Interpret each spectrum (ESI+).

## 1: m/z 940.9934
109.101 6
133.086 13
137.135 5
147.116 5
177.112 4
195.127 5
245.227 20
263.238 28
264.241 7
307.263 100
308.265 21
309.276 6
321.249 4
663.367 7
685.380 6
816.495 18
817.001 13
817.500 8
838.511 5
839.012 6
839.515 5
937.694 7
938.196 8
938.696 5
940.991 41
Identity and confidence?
Low-mass fragments fit 133.086 C6H13O3+, 109.101 C8H13+. Observed at 694 s.

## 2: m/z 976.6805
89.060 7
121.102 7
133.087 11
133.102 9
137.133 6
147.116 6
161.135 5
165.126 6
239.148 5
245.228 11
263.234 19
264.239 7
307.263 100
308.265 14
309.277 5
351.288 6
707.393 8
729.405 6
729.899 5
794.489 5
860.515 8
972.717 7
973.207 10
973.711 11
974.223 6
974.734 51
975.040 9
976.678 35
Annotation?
Low-mass fragments fit 137.133 C10H17+, 133.102 C10H13+, 133.087 C6H13O3+, 121.102 C9H13+, 89.060 C4H9O2+. Observed at 716 s.

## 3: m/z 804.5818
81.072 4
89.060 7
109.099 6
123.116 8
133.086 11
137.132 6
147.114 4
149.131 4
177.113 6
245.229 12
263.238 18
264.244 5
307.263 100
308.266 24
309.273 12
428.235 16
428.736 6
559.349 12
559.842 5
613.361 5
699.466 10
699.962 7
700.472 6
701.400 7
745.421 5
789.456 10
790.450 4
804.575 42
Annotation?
Best ion formula, uncertain: C47H81NO7P+. What was isolated is the M+2 isotope of that ion. Estimated probability 0.53. Observed at 675 s.

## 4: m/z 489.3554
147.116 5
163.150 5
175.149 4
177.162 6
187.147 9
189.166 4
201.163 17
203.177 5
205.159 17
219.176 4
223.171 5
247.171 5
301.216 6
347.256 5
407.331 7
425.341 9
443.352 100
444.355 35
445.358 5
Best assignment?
C30H49O5+; most likely C30H48O5 as [M+H]+. No structure assigned. Estimated probability 0.87. Observed at 415 s.
Structure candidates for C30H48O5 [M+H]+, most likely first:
Madasiatic acid, CC1CCC2(C(=O)O)CCC3(C)C(=CCC4C5(C)CC(O)C(O)C(C)(C)C5C(O)CC43C)C2C1C (0.05)
euscaphic acid, CC1CCC2(C(=O)O)CCC3(C)C(=CCC4C5(C)CC(O)C(O)C(C)(C)C5CCC43C)C2C1(C)O (0.05)
bayogenin, CC1(C)CCC2(C(=O)O)CCC3(C)C(=CCC4C5(C)CC(O)C(O)C(C)(CO)C5CCC43C)C2C1 (0.04)
Asiatic Acid, CC1CCC2(C(=O)O)CCC3(C)C(=CCC4C5(C)CC(O)C(O)C(C)(CO)C5CCC43C)C2C1C (0.04)
other (0.82)
Peaks:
147.116 = C11H15+
175.149 = C13H19+
201.163 = C15H21+
205.159 = C14H21O+
219.176 = C15H23O+
247.171 = C16H23O2+
301.216 = C20H29O2+
407.331 = C29H43O+ loss of CH6O4
425.341 = C29H45O2+ loss of CH2O2 + H2O
443.352 = C29H47O3+ loss of CH2O2

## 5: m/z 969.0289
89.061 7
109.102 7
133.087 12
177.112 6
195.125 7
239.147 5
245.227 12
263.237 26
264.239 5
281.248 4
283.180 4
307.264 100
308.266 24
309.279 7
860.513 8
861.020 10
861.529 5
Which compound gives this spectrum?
Low-mass fragments fit 133.087 C6H13O3+, 109.102 C8H13+. Observed at 671 s.

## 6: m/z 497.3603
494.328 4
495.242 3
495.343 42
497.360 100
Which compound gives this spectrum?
Best ion formula, uncertain: C30H50NaO4+. A better scan would help confirm this. Observed at 425 s.

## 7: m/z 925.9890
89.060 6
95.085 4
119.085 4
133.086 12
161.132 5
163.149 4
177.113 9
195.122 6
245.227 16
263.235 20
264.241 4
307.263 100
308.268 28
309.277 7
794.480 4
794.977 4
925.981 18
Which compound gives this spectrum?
Low-mass fragments fit 133.086 C6H13O3+, 89.060 C4H9O2+. Observed at 658 s.

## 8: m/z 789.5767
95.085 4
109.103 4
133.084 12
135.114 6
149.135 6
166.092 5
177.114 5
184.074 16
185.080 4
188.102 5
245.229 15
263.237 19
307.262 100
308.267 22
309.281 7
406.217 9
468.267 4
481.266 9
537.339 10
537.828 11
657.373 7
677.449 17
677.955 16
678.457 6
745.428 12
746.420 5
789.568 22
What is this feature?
Best ion formula, uncertain: C42H82N2O9P+. Observed at 669 s.

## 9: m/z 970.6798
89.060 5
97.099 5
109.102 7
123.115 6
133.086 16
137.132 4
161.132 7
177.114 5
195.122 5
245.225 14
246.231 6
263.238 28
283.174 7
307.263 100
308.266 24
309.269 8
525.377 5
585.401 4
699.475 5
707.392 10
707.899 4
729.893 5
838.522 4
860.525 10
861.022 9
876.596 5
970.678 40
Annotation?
Low-mass fragments fit 161.132 C12H17+, 109.102 C8H13+. Observed at 712 s.

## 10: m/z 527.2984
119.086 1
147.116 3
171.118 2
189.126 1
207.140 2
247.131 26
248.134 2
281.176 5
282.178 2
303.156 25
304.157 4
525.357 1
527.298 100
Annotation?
Best ion formula, uncertain: C29H44NaO7+. Estimated probability 0.65. Observed at 450 s.
Peaks:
119.086 = C9H11+
189.126 = C11H18NaO+
247.131 = C13H20NaO3+
281.176 = C16H25O4+
303.156 = C16H24NaO4+
527.298 = C29H44NaO7+ precursor

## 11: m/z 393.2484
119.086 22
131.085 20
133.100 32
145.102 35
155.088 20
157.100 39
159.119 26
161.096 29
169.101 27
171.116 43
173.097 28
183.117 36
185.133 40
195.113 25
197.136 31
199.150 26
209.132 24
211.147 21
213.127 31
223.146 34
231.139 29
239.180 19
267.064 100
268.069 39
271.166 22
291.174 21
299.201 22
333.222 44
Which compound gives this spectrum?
Low-mass fragments fit 119.086 C9H11+. Observed at 431 s.

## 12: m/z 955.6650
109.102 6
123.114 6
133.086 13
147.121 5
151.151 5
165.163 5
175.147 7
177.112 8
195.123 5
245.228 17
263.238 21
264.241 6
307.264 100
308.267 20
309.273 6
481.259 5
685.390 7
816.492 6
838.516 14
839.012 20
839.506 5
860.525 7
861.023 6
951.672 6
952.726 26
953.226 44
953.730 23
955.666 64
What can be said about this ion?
Low-mass fragments fit 133.086 C6H13O3+, 109.102 C8H13+. Observed at 724 s.

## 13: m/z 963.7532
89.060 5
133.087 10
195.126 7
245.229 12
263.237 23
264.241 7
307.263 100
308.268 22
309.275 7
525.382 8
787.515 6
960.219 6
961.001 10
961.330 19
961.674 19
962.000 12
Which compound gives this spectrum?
Low-mass fragments fit 133.087 C6H13O3+, 89.060 C4H9O2+. Observed at 665 s.

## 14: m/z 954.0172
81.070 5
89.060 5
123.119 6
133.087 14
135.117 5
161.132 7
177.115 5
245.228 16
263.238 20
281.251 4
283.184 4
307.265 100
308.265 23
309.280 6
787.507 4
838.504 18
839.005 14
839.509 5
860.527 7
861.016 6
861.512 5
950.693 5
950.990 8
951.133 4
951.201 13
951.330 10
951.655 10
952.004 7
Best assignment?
Low-mass fragments fit 133.087 C6H13O3+, 89.060 C4H9O2+, 81.070 C6H9+. Observed at 723 s.

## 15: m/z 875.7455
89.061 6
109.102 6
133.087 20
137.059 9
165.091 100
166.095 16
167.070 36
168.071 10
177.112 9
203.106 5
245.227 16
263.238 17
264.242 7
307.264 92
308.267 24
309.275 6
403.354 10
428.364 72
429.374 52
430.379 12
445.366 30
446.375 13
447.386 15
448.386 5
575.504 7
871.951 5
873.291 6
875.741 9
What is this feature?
Low-mass fragments fit 133.087 C6H13O3+, 109.102 C8H13+, 89.061 C4H9O2+. Commonly read as 133.087 (polyethylene glycol unit), though other structures fit. Observed at 627 s.

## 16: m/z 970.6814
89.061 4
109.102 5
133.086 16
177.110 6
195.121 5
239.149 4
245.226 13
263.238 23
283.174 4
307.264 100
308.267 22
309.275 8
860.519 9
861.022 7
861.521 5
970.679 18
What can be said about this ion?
Low-mass fragments fit 133.086 C6H13O3+, 109.102 C8H13+. Commonly read as 133.086 (polyethylene glycol unit), though other structures fit. Observed at 667 s.

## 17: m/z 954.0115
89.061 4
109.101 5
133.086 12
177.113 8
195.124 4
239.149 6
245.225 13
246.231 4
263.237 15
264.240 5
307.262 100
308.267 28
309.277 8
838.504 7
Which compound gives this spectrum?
Low-mass fragments fit 133.086 C6H13O3+, 109.101 C8H13+. Observed at 648 s.

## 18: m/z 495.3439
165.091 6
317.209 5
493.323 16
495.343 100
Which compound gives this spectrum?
Best ion formula, uncertain: C30H48NaO4+. Observed at 437 s.

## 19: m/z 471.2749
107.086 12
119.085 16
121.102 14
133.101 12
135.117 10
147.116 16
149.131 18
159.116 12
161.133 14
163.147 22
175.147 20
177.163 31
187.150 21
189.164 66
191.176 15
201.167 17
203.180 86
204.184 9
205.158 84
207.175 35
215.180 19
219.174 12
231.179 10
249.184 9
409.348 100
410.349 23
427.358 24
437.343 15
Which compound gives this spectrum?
Best ion formula, uncertain: C28H39O6+. Estimated probability 0.53. Observed at 433 s.
Peaks:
107.086 = C8H11+
119.085 = C9H11+
121.102 = C9H13+
133.101 = C10H13+
135.117 = C10H15+
161.133 = C12H17+
177.163 = C13H21+
189.164 = C14H21+
203.180 = C15H23+
205.158 = C14H21O+
207.175 = C14H23O+
215.180 = C16H23+
219.174 = C15H23O+

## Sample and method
Source given for the study: food metagenome
Acquired on: maXis
Extract: ethanol-water (9:1)
Material: Olive_oil
Method: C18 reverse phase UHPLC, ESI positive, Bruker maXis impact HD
Setting: liquid
Food category: food_source_plant
Data set: GFOP - Food - Beverage - Data set 1
MassIVE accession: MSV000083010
